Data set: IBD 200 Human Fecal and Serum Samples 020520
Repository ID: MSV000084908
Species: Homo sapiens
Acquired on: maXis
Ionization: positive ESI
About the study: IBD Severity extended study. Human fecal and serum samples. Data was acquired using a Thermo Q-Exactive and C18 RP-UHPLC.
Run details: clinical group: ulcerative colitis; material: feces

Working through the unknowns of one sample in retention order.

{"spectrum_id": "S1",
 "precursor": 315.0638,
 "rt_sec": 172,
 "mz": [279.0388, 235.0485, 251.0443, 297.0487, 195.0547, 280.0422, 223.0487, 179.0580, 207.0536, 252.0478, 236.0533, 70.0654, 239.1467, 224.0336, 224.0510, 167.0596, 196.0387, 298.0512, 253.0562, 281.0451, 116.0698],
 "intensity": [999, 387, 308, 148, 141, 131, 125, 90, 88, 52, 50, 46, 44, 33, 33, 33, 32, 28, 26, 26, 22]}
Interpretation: Tentative composition C15H11N2O6+. The call may need more than this one scan.

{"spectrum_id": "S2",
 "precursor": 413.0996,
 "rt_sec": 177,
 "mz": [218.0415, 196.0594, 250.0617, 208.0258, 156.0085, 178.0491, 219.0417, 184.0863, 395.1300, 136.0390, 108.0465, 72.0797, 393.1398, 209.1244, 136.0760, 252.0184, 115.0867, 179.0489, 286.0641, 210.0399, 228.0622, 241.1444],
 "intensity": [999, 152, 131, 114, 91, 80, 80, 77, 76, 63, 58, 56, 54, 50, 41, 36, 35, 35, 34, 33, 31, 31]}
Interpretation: Ion formula C18H18N2NaO8+; adduct and structure open. A better scan would help confirm this. Confidence 0.91.
Peaks: 72.0797 C4H10N+; 178.0491 C9H8NO3+; 196.0594 C9H10NO4+; 218.0415 C11H8NO4+

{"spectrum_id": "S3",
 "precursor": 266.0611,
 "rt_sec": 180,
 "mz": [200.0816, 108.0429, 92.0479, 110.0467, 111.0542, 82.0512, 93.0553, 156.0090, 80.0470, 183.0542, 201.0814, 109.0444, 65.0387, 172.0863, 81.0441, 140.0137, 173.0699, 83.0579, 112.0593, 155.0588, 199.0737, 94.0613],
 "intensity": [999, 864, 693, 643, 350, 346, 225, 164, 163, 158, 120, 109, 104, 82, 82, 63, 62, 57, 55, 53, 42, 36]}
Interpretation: Likely formula C11H11N3O3S ([M+H]+, ion C11H12N3O3S+). Class: Benzene and substituted derivatives. Confidence 0.91.
Possible structures for C11H11N3O3S [M+H]+ (probability): 5-Hydroxysulfapyridine, Nc1ccc(S(=O)(=O)Nc2ccc(O)cn2)cc1, p=0.33; Nc1ccc(S(=O)(=O)Nc2ncccc2O)cc1 (in silico), p=0.05; not listed, p=0.62
Peaks: 65.0387 C5H5+; 81.0441 C4H5N2+; 92.0479 C6H6N+; 108.0429 C6H6NO+; 110.0467 C5H6N2O+•; 111.0542 C5H7N2O+; 155.0588 C10H7N2+; 156.0090 C6H6NO2S+; 173.0699 C10H9N2O+ (loss of CH3NO2S); 183.0542 C11H7N2O+ (loss of H5NO2S)

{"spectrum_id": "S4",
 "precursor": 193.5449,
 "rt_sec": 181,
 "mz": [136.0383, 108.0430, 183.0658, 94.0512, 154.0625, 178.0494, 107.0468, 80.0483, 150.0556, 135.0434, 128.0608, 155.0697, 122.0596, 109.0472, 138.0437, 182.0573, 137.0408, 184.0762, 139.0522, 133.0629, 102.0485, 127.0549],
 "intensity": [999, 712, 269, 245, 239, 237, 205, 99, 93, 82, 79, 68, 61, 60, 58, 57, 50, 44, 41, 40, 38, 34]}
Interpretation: Unknown.

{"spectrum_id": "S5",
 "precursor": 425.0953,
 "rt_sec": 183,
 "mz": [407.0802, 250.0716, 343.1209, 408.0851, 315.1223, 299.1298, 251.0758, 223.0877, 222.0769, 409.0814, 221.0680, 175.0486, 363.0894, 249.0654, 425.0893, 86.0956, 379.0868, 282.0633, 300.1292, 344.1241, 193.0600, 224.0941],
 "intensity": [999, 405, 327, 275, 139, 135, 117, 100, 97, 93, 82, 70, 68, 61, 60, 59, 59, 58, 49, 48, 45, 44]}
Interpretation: Likely formula C20H16N4O5S ([M+H]+, ion C20H17N4O5S+).

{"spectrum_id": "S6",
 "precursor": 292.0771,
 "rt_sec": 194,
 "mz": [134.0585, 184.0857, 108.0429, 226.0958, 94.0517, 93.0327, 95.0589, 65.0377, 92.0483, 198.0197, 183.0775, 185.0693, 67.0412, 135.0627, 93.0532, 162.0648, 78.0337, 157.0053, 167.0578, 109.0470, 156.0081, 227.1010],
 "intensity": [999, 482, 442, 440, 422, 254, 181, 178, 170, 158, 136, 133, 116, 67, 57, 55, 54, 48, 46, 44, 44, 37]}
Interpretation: Likely CC(=O)Nc1ccc(S(=O)(=O)Nc2ccccn2)cc1 (C13H13N3O3S, [M+H]+). Class: Benzene and substituted derivatives. Confidence 0.80.
Possible structures for C13H13N3O3S [M+H]+ (probability): CC(=O)Nc1ccc(S(=O)(=O)Nc2ccccn2)cc1, p=0.80; not listed, p=0.20
Peaks: 65.0377 C5H5+; 78.0337 C5H4N+ from *c1ccccn1; 92.0483 C6H6N+; 93.0327 C6H5O+; 94.0517 C5H6N2+•; 95.0589 C5H7N2+ from *Nc1ccccn1; 108.0429 C6H6NO+; 134.0585 C8H8NO+ from *c1ccc(NC(C)=O)cc1; 157.0053 C5H5N2O2S+ from *S(=O)(=O)Nc1ccccn1; 162.0648 C8H8N3O+; 167.0578 C11H7N2+; 183.0775 C11H9N3+•; 184.0857 C11H10N3+; 185.0693 C11H9N2O+; 198.0197 C8H8NO3S+ from *S(=O)(=O)c1ccc(NC(C)=O)cc1; 226.0958 C13H12N3O+ (loss of H2O2S)

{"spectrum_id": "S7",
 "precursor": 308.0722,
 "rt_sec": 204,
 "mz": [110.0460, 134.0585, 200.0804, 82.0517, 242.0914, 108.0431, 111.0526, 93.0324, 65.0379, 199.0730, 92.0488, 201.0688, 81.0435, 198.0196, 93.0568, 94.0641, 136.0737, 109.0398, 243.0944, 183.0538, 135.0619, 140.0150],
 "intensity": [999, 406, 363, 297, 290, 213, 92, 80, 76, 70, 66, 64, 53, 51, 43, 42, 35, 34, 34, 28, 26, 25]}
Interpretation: Tentatively N-[4-[(3-hydroxy-2-pyridinyl)sulfamoyl]phenyl]acetamide, CC(=O)Nc1ccc(S(=O)(=O)Nc2ncccc2O)cc1 (C13H13N3O4S, [M+H]+). Class: Benzene and substituted derivatives. Confidence 0.62.
Possible structures for C13H13N3O4S [M+H]+ (probability): N-[4-[(3-hydroxy-2-pyridinyl)sulfamoyl]phenyl]acetamide, CC(=O)Nc1ccc(S(=O)(=O)Nc2ncccc2O)cc1, p=0.62; N-[4-[(5-hydroxy-2-pyridinyl)sulfamoyl]phenyl]acetamide, CC(=O)Nc1ccc(S(=O)(=O)Nc2ccc(O)cn2)cc1, p=0.08; not listed, p=0.30
Peaks: 65.0379 C5H5+; 81.0435 C4H5N2+; 92.0488 C6H6N+; 93.0324 C6H5O+; 94.0641 C6H8N+; 108.0431 C6H6NO+; 110.0460 C5H6N2O+•; 134.0585 C8H8NO+; 198.0196 C8H8NO3S+; 200.0804 C11H10N3O+

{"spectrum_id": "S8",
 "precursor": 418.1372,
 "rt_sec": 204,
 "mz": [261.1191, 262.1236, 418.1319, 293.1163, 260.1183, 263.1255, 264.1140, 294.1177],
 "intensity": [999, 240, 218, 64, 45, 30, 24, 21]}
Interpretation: Tentative composition C22H20N5O2S+. Confidence 0.54.
Peaks: 261.1191 C12H15N5O2+•; 418.1319 C22H20N5O2S+ precursor

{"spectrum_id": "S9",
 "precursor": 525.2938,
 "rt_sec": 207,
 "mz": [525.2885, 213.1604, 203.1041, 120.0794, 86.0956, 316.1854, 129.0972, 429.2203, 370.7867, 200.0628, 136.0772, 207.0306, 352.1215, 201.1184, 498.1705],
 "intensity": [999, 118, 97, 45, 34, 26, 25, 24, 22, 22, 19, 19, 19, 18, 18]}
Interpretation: Fragments with one fitting formula: 120.0794 C8H10N+, 86.0956 C5H12N+. Often a marker: 120.0794 (phenylalanine immonium), 86.0956 (leucine or isoleucine immonium); isomers are possible.

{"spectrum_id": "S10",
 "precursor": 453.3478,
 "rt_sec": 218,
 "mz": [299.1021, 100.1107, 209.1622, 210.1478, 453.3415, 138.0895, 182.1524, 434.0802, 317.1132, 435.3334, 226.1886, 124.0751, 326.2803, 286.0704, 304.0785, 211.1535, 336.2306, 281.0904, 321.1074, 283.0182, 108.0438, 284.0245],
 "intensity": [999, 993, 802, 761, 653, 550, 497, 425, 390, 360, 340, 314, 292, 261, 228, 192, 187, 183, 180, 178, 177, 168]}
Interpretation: Tentative composition C24H45N4O4+. Confidence 0.56.
Possible structures for C24H44N4O4 [M+H]+ (probability): O=C1CCCCC(=O)NCCCCCCNC(=O)CCCCC(=O)NCCCCCCN1, p=0.40; O=C1CCCCCNC(=O)CCCCCNC(=O)CCCCCNC(=O)CCCCCN1, p=0.04; not listed, p=0.56
Peaks: 100.1107 C6H14N+; 108.0438 C6H6NO+; 124.0751 C7H10NO+; 138.0895 C8H12NO+; 182.1524 C11H20NO+; 209.1622 C12H21N2O+; 210.1478 C12H20NO2+; 226.1886 C12H24N3O+; 326.2803 C23H36N+; 453.3415 C24H45N4O4+ precursor

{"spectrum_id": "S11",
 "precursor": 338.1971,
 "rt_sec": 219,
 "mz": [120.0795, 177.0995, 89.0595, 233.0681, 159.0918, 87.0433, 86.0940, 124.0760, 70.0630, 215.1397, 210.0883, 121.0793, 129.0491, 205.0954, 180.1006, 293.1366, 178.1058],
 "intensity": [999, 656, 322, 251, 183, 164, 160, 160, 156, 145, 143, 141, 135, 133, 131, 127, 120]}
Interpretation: Fragments with one fitting formula: 120.0795 C8H10N+, 89.0595 C4H9O2+, 87.0433 C4H7O2+. Often a marker: 120.0795 (phenylalanine immonium), 89.0595 (polyethylene glycol unit); isomers are possible.

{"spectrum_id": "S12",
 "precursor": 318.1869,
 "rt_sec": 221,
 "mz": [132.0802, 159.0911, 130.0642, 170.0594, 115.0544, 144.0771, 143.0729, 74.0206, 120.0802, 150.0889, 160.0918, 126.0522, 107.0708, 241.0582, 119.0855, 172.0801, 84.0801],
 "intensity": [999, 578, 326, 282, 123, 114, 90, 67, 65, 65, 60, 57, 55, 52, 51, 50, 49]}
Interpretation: Fragments with one fitting formula: 132.0802 C9H10N+, 130.0642 C9H8N+, 120.0802 C8H10N+. Often a marker: 130.0642 (indole methylene); isomers are possible.

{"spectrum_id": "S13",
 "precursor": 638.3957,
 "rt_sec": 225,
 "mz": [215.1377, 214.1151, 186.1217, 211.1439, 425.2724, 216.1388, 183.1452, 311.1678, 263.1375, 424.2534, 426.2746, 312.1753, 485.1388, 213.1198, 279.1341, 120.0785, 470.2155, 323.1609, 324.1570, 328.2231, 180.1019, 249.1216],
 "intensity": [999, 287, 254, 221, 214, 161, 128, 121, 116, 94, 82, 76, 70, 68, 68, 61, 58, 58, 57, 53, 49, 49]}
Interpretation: Likely formula C30H51N7O8 ([M+H]+, ion C30H52N7O8+). Class: Polypeptides. Confidence 0.89.
Peaks: 186.1217 C8H16N3O2+; 214.1151 C7H14N6O2+•; 215.1377 C10H19N2O3+; 249.1216 C13H17N2O3+; 263.1375 C14H19N2O3+; 312.1753 C12H22N7O3+; 323.1609 C21H23O3+; 324.1570 C20H22NO3+; 328.2231 C21H30NO2+; 425.2724 C21H37N4O5+

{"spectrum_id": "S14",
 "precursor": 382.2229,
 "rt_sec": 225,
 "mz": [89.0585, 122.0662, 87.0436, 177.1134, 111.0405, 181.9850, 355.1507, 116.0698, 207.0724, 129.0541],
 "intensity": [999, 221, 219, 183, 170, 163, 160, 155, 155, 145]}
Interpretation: Fragments with one fitting formula: 129.0541 C6H9O3+, 116.0698 C5H10NO2+, 89.0585 C4H9O2+, 87.0436 C4H7O2+. Often a marker: 89.0585 (polyethylene glycol unit); isomers are possible.

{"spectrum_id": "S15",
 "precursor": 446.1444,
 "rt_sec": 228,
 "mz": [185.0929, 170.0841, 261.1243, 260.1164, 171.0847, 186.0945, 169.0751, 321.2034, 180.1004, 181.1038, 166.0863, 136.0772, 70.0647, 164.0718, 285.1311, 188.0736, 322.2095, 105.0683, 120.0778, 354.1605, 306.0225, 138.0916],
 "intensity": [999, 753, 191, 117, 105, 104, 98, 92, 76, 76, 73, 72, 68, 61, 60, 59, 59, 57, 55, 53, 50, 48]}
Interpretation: Fragments with one fitting formula: 105.0683 C8H9+, 70.0647 C4H8N+.

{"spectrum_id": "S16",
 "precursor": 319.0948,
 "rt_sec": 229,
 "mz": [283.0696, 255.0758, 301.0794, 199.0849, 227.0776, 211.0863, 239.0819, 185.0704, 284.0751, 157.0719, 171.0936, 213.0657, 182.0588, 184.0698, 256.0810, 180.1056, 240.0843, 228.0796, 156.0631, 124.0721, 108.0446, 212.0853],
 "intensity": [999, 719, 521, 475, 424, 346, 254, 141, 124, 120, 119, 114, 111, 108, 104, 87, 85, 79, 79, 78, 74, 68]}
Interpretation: Likely formula C15H14N2O6 ([M+H]+, ion C15H15N2O6+).

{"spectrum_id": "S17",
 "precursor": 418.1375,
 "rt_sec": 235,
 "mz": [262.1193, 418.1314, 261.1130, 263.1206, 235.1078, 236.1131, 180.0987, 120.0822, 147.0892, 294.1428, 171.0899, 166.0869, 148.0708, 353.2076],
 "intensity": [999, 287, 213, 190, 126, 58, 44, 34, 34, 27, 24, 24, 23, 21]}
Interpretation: Tentative composition C22H20N5O2S+. Confidence 0.60.
Peaks: 262.1193 C18H16NO+; 418.1314 C22H20N5O2S+ precursor

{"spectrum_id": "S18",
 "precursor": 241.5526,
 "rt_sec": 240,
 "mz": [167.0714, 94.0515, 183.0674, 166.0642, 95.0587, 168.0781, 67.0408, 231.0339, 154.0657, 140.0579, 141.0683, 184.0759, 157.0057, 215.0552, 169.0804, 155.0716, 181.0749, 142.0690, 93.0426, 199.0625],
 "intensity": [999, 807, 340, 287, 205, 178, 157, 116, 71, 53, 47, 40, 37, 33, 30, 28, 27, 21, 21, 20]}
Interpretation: Unassigned.

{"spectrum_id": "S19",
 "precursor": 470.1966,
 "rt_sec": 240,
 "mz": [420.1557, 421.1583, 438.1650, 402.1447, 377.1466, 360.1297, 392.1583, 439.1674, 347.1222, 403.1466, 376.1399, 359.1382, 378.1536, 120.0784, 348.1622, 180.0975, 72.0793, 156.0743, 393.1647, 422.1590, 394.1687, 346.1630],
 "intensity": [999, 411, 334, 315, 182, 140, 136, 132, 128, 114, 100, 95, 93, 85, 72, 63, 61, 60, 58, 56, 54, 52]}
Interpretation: Likely metal adduct ion. Confidence 0.52.

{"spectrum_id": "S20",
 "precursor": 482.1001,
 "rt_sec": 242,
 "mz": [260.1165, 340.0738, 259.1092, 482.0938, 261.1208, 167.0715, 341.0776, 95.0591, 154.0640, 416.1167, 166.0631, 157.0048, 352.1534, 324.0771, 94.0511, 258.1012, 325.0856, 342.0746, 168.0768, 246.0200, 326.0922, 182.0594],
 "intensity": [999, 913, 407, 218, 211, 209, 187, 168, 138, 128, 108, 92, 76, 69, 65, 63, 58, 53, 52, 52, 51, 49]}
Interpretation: Ion formula C22H20N5O4S2+; adduct and structure open.

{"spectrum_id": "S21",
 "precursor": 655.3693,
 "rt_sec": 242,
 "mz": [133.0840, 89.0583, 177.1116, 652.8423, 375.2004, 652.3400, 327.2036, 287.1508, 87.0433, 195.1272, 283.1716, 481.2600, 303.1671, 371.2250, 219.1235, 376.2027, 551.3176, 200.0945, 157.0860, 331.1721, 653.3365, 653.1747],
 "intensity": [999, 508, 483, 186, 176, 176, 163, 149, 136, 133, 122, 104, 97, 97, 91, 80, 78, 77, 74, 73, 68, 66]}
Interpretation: Fragments with one fitting formula: 89.0583 C4H9O2+, 87.0433 C4H7O2+. Often a marker: 89.0583 (polyethylene glycol unit); isomers are possible.

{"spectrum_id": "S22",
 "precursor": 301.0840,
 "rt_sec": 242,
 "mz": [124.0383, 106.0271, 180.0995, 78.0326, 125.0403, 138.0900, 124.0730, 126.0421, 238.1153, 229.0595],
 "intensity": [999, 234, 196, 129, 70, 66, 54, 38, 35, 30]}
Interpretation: Fragments with one fitting formula: 138.0900 C8H12NO+, 124.0383 C6H6NO2+, 78.0326 C5H4N+.
